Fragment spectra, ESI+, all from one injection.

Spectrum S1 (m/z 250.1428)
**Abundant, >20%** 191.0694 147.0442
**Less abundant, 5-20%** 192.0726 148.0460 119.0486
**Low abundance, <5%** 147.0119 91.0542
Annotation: Tentatively 4-Coumaroylcholine, C[N+](C)(C)CCOC(=O)C=Cc1ccc(O)cc1 (C14H20NO3, [M]+). Class: Cinnamic acids and derivatives. Retention 2.0 min.
Assigned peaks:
m/z 91.0542 C7H7+
m/z 119.0486 C8H7O+
m/z 147.0442 C9H7O2+
m/z 191.0694 C11H11O3+ (C3H9N lost)
Possible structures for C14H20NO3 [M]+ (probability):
4-Coumaroylcholine, C[N+](C)(C)CCOC(=O)C=Cc1ccc(O)cc1 (0.61)
something else (0.39)

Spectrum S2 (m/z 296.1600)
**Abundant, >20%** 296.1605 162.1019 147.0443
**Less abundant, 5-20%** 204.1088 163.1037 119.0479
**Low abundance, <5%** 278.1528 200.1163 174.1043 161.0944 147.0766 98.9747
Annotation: Ion C14H22N3O4+, likely [M+H]+ of C14H21N3O4; structure open. Retention 3.0 min.
Assigned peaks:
m/z 119.0479 C8H7O+
m/z 147.0443 C9H7O2+
m/z 162.1019 C9H12N3+
m/z 296.1605 C14H22N3O4+ (precursor)
Possible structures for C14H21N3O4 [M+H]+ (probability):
Cc1cc2nc(N)n(CC(O)C(O)C(O)CO)c2cc1C (in silico) (0.19)
something else (0.81)

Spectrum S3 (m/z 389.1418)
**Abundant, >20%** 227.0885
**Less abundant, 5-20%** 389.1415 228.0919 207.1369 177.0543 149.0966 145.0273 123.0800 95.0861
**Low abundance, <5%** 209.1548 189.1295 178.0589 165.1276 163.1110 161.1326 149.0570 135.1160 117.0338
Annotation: Ion C15H26NaO10+, likely [M+Na]+ of C15H26O10; structure open. Retention 3.2 min.
Assigned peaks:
m/z 95.0861 C7H11+
m/z 123.0800 C8H11O+
m/z 145.0273 C9H5O2+
m/z 149.0966 C10H13O+
m/z 161.1326 C12H17+
m/z 177.0543 C10H9O3+
m/z 207.1369 C13H19O2+
m/z 227.0885 C9H16NaO5+
m/z 389.1415 C15H26NaO10+ (precursor)

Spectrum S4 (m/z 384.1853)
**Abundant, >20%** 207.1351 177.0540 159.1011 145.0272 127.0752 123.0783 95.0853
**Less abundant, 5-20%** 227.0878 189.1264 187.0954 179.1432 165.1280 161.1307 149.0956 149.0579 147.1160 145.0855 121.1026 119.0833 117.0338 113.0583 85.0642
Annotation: Ion C15H30NO10+, likely [M+NH4]+ of C15H26O10; structure open. This ion alone may not settle the call. Retention 3.2 min.
Assigned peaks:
m/z 85.0642 C5H9O+
m/z 95.0853 C7H11+
m/z 113.0583 C6H9O2+
m/z 117.0338 C8H5O+
m/z 127.0752 C7H11O2+
m/z 145.0272 C9H5O2+
m/z 145.0855 C7H13O3+
m/z 147.1160 C11H15+
m/z 149.0579 C9H9O2+
m/z 149.0956 C10H13O+
m/z 159.1011 C8H15O3+
m/z 161.1307 C12H17+
m/z 165.1280 C11H17O+
m/z 177.0540 C10H9O3+
m/z 179.1432 C12H19O+
m/z 187.0954 C9H15O4+
m/z 189.1264 C13H17O+

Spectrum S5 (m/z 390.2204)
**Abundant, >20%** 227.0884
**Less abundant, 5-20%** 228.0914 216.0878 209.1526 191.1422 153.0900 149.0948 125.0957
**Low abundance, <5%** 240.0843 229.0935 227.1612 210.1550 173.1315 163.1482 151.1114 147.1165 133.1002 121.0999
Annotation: Tentative composition C19H33O8+. The selected precursor is its M+1 isotope peak. Retention 3.3 min.

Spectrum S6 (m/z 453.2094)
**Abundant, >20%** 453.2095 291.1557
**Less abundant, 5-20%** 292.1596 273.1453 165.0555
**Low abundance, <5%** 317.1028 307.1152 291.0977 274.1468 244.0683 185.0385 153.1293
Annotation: Ion C21H34NaO9+, likely [M+Na]+ of C21H34O9; structure open. Retention 3.3 min.
Assigned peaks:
m/z 273.1453 C15H22NaO3+
m/z 291.1557 C15H24NaO4+
m/z 453.2095 C21H34NaO9+ (precursor)

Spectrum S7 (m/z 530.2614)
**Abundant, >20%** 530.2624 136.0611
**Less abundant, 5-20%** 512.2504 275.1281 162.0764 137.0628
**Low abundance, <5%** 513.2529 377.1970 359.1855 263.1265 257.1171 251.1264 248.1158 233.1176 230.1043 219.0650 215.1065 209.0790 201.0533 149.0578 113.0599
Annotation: Tentative composition C26H36N5O7+. Retention 3.7 min.
Assigned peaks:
m/z 201.0533 C12H9O3+
m/z 257.1171 C16H17O3+
m/z 359.1855 C21H27O5+
m/z 512.2504 C26H34N5O6+ (H2O lost)
m/z 530.2624 C26H36N5O7+ (precursor)

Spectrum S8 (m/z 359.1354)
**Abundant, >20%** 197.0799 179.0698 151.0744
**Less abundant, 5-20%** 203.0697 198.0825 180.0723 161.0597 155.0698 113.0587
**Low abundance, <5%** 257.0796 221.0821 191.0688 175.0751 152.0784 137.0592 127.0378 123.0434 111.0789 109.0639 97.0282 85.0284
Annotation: Tentative composition C16H23O9+. This scan alone may not settle the call. Retention 3.7 min.
Assigned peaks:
m/z 109.0639 C7H9O+
m/z 113.0587 C6H9O2+
m/z 123.0434 C7H7O2+
m/z 151.0744 C9H11O2+
m/z 155.0698 C8H11O3+
m/z 161.0597 C10H9O2+
m/z 179.0698 C10H11O3+
m/z 197.0799 C10H13O4+

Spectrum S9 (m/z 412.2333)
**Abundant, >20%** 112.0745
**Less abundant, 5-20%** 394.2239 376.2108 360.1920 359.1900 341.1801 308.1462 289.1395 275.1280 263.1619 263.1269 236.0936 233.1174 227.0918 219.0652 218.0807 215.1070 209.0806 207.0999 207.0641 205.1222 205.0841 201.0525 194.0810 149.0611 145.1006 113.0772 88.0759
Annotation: Losses from the precursor: H2O to 394.2239, 2 H2O to 376.2108. Ranked ion formulas (unconfirmed): C21H34NO7+ (86% of fragment height). The first would be C21H33NO7 as [M+H]+. Assuming C21H34NO7+: peaks explained: 394.2239 C21H32NO6+, 376.2108 C21H30NO5+, 308.1462 C16H22NO5+, 263.1619 C16H23O3+, 263.1269 C15H19O4+, 233.1174 C14H17O3+, 227.0918 C11H15O5+, 219.0652 C12H11O4+, 218.0807 C12H12NO3+, 215.1070 C14H15O2+, 209.0806 C11H13O4+, 207.0999 C12H15O3+, 207.0641 C11H11O4+, 205.1222 C13H17O2+, 205.0841 C12H13O3+, 201.0525 C12H9O3+, 194.0810 C10H12NO3+, 145.1006 C11H13+, 112.0745 C6H10NO+, 88.0759 C4H10NO+. Retention 3.8 min.

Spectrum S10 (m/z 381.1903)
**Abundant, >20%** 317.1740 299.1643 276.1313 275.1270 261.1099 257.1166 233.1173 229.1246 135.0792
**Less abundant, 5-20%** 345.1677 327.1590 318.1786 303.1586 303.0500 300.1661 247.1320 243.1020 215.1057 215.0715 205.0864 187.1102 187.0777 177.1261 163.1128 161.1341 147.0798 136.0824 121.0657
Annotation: Ion C20H29O7+, likely [M+H]+ of C20H28O7; structure open. Class: Prenol lipids. Retention 3.9 min.
Assigned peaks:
m/z 135.0792 C9H11O+
m/z 147.0798 C10H11O+
m/z 177.1261 C12H17O+
m/z 187.1102 C13H15O+
m/z 205.0864 C12H13O3+
m/z 215.1057 C14H15O2+
m/z 233.1173 C14H17O3+
m/z 247.1320 C15H19O3+
m/z 261.1099 C15H17O4+
m/z 275.1270 C16H19O4+
m/z 299.1643 C19H23O3+ (CH6O4 lost)
m/z 303.1586 C18H23O4+ (C2H6O3 lost)
m/z 317.1740 C19H25O4+ (CH2O2 + H2O lost)
m/z 327.1590 C20H23O4+ (3 H2O lost)
m/z 345.1677 C20H25O5+ (2 H2O lost)

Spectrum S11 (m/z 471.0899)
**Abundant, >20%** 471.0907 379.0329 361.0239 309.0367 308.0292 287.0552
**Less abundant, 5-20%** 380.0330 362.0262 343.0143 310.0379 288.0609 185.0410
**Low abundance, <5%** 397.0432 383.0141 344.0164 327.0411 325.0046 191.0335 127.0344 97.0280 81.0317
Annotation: [M+Na]+ of C21H20O11; probably Kaempferol-3-O-glucoside, O=c1c(OC2OC(CO)C(O)C(O)C2O)c(-c2ccc(O)cc2)oc2cc(O)cc(O)c12 or a near isomer. Class: Flavonoids. Retention 4.0 min.
Assigned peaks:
m/z 81.0317 C3H6NaO+
m/z 97.0280 C5H5O2+
m/z 185.0410 C6H10NaO5+
m/z 191.0335 C10H7O4+
m/z 287.0552 C15H11O6+
m/z 309.0367 C15H10NaO6+
m/z 471.0907 C21H20NaO11+ (precursor)
Possible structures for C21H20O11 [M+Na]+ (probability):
Kaempferol-3-O-glucoside, O=c1c(OC2OC(CO)C(O)C(O)C2O)c(-c2ccc(O)cc2)oc2cc(O)cc(O)c12 (0.40)
O=c1cc2oc(-c3ccc(O)c(O)c3)c(OC3OC(CO)C(O)C(O)C3O)cc-2c(O)c1 (0.09)
O=c1c(OCC2OC(O)C(O)C(O)C2O)c(-c2ccc(O)cc2)oc2cc(O)cc(O)c12 (0.05)
something else (0.46)

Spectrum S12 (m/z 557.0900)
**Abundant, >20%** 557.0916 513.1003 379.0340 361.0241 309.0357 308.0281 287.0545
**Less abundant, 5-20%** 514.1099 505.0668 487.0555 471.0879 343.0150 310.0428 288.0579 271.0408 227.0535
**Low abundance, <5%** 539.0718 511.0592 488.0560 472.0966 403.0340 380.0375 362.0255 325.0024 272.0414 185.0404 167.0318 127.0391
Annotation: [M+Na]+ of C24H22O14; a weak lead is UNII-Y21Y84KXUM, O=C(O)CC(=O)OCC1OC(Oc2c(-c3ccc(O)cc3)oc3cc(O)cc(O)c3c2=O)C(O)C(O)C1O or something close to it. Class: Flavonoids. Retention 4.2 min.
Assigned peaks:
m/z 185.0404 C6H10NaO5+
m/z 271.0408 C9H12NaO8+
m/z 287.0545 C15H11O6+
m/z 343.0150 C9H11O14+
m/z 471.0879 C21H20NaO11+ (C3H2O3 lost)
m/z 513.1003 C23H22NaO12+ (CO2 lost)
m/z 557.0916 C24H22NaO14+ (precursor)
Possible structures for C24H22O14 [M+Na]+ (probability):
UNII-Y21Y84KXUM, O=C(O)CC(=O)OCC1OC(Oc2c(-c3ccc(O)cc3)oc3cc(O)cc(O)c3c2=O)C(O)C(O)C1O (0.15)
Luteolin 7-O-(6''-malonylglucoside), O=C(O)CC(=O)OCC1OC(Oc2cc(O)c3c(=O)cc(-c4ccc(O)c(O)c4)oc3c2)C(O)C(O)C1O (0.05)
O=C(O)CC(=O)OC1C(CO)OC(Oc2c(-c3ccc(O)cc3)oc3cc(O)cc(O)c3c2=O)C(O)C1O (0.04)
O=C(O)CC(=O)OCC1OC(Oc2cc3c(O)cc(=O)cc-3oc2-c2ccc(O)c(O)c2)C(O)C(O)C1O (0.03)
something else (0.73)

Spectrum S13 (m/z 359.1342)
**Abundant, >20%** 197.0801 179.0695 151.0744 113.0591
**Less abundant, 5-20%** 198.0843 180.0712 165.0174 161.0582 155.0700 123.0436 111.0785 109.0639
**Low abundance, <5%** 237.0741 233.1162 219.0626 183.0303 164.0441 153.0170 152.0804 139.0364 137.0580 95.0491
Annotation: Losses from the precursor: C6H10O5 to 197.0801, C6H12O6 to 179.0695. Ranked ion formulas (unconfirmed): C17H19N4O5+ (92% of fragment height). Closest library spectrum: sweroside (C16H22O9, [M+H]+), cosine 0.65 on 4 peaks; too weak to name it. Retention 4.3 min.

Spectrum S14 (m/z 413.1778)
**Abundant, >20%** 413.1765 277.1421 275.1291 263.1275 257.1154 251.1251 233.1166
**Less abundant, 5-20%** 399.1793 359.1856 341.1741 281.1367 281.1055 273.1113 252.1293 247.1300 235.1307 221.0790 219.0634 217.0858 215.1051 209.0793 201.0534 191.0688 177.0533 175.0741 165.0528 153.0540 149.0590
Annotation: Losses from the precursor: C5H8O4 to 281.1367, C6H10O5 to 251.1251. Retention 4.5 min.

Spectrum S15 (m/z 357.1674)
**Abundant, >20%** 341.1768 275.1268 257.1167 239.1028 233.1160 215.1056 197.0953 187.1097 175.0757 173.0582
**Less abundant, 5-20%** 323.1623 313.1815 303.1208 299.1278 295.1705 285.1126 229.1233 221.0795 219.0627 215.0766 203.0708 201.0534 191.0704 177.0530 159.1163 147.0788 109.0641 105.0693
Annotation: Small ions: 159.1163 C12H15+, 105.0693 C8H9+. Ranked ion formulas (unconfirmed): C21H25O5+ (86% of fragment height); C19H26NaO5+ (90% of fragment height). Retention 4.5 min.

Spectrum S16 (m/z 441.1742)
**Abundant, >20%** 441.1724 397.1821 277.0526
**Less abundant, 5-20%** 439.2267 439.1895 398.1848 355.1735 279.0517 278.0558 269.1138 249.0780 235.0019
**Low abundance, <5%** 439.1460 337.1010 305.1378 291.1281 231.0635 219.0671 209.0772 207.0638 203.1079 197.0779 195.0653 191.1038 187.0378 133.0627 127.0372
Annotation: Losses from the precursor: CO2 to 397.1821, C3H2O3 to 355.1735. Retention 4.6 min.

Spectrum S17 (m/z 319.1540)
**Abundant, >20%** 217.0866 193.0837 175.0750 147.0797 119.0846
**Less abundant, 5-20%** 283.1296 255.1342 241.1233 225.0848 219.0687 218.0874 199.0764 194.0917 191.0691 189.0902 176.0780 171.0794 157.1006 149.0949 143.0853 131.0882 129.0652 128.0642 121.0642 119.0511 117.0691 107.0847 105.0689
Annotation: Ion C18H23O5+, likely [M+H]+ of C18H22O5; structure open. Retention 4.6 min.
Assigned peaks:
m/z 105.0689 C8H9+
m/z 107.0847 C8H11+
m/z 117.0691 C9H9+
m/z 119.0846 C9H11+
m/z 121.0642 C8H9O+
m/z 143.0853 C11H11+
m/z 147.0797 C10H11O+
m/z 149.0949 C10H13O+
m/z 157.1006 C12H13+
m/z 171.0794 C12H11O+
m/z 175.0750 C11H11O2+
m/z 189.0902 C12H13O2+
m/z 191.0691 C11H11O3+
m/z 193.0837 C11H13O3+
m/z 217.0866 C13H13O3+
m/z 283.1296 C18H19O3+ (2 H2O lost)

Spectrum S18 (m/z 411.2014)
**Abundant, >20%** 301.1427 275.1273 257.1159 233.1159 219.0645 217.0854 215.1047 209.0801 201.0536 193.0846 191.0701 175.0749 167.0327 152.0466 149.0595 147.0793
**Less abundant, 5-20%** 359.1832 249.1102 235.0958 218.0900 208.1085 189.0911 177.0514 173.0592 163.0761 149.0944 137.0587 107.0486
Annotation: Ion C21H31O8+, likely [M+H]+ of C21H30O8; structure open. Retention 4.7 min.
Assigned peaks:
m/z 107.0486 C7H7O+
m/z 137.0587 C8H9O2+
m/z 147.0793 C10H11O+
m/z 149.0595 C9H9O2+
m/z 149.0944 C10H13O+
m/z 167.0327 C8H7O4+
m/z 173.0592 C11H9O2+
m/z 175.0749 C11H11O2+
m/z 189.0911 C12H13O2+
m/z 191.0701 C11H11O3+
m/z 193.0846 C11H13O3+
m/z 201.0536 C12H9O3+
m/z 209.0801 C11H13O4+
m/z 215.1047 C14H15O2+
m/z 217.0854 C13H13O3+
m/z 219.0645 C12H11O4+
m/z 233.1159 C14H17O3+
m/z 235.0958 C13H15O4+
m/z 249.1102 C14H17O4+
m/z 275.1273 C16H19O4+
m/z 301.1427 C18H21O4+

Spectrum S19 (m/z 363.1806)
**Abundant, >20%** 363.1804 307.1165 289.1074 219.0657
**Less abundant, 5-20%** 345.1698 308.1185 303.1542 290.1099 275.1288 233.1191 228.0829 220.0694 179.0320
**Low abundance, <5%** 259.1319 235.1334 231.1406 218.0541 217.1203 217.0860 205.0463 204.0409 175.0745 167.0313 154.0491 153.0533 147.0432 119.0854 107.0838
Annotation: Tentative composition C20H27O6+. Retention 4.8 min.
Assigned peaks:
m/z 119.0854 C9H11+
m/z 153.0533 C8H9O3+
m/z 179.0320 C9H7O4+
m/z 219.0657 C12H11O4+
m/z 235.1334 C14H19O3+
m/z 259.1319 C16H19O3+
m/z 275.1288 C16H19O4+ (C4H8O2 lost)
m/z 289.1074 C16H17O5+ (C4H10O lost)
m/z 307.1165 C16H19O6+ (C4H8 lost)
m/z 345.1698 C20H25O5+ (H2O lost)
m/z 363.1804 C20H27O6+ (precursor)

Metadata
Source given for the study: food metagenome
Instrument: maXis
Study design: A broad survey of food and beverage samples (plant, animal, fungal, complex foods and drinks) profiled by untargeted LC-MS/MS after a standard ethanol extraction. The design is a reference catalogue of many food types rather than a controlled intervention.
Food category: food_source_plant
Setting: solid material, frozen
Extract: ethanol-water (19:1)
Method: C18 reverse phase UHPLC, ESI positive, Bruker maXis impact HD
Material: Grain_mixtures_zoo_foods_other_plant
Title: GFOP - Food - Beverage - Data set 1
Keywords: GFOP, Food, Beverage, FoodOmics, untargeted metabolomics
